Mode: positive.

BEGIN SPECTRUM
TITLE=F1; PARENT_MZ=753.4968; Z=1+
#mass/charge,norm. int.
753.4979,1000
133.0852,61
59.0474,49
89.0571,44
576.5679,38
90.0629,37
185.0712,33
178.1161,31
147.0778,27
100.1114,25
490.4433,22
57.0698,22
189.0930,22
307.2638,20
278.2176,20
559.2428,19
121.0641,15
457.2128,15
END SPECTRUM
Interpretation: Composition C36H74NaO14+; not identified further. This ion alone may not settle the call. Retention time: 905 s.

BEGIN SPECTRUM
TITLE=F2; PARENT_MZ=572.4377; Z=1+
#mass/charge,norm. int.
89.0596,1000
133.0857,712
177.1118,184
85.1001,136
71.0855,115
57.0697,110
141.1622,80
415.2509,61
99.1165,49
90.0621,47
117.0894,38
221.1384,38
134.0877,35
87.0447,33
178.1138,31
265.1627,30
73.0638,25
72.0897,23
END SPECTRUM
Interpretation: [M+NH4]+ of C28H58O10; a weak lead is CCCCCCCCCCOCCOCCOCCOCCOCCOCCOCCOCCOCCO or something close to it. (p = 0.53). Retention time: 907 s.
Peaks:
- 415.2509 C18H39O10+
- 177.1118 C8H17O4+
- 133.0857 C6H13O3+
- 99.1165 C7H15+
- 89.0596 C4H9O2+
- 85.1001 C6H13+
- 71.0855 C5H11+
- 57.0697 C4H9+
Candidates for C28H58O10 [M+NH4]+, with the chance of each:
- CCCCCCCCCCOCCOCCOCCOCCOCCOCCOCCOCCOCCO: 0.53
- CC(C)CCCCCCCOCCOCCOCCOCCOCCOCCOCCOCCOCCO: 0.04
- none of these: 0.43

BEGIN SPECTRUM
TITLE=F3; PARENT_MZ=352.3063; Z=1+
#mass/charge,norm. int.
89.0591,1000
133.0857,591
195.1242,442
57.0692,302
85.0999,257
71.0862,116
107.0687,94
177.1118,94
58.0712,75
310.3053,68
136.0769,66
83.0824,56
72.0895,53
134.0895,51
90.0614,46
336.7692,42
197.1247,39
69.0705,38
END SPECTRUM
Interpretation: Best ion formula, uncertain: C18H42NO5+. The call may need more than this one scan. (p = 0.70). Retention time: 910 s.
Peaks:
- 71.0862 C5H11+
- 57.0692 C4H9+
Candidates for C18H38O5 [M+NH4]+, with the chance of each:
- 2-[2-[2-(2-decoxyethoxy)ethoxy]ethoxy]ethanol, CCCCCCCCCCOCCOCCOCCOCCO: 0.20
- 2-[2-[2-(2-decan-2-yloxyethoxy)ethoxy]ethoxy]ethanol, CCCCCCCCC(C)OCCOCCOCCOCCO: 0.11
- none of these: 0.69

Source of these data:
Organism: Homo sapiens
MS platform: 6545 Q-TOF LC/MS
Material: lung cancer cell lysate
Strain: A549
Data set: Metabolomics Workbench ST001610 - GNPS Control (DMSO 0.1%; v/v) and 10 uM DRB18 treated A549 lung cancer cells in vitro for 48 hours
Repository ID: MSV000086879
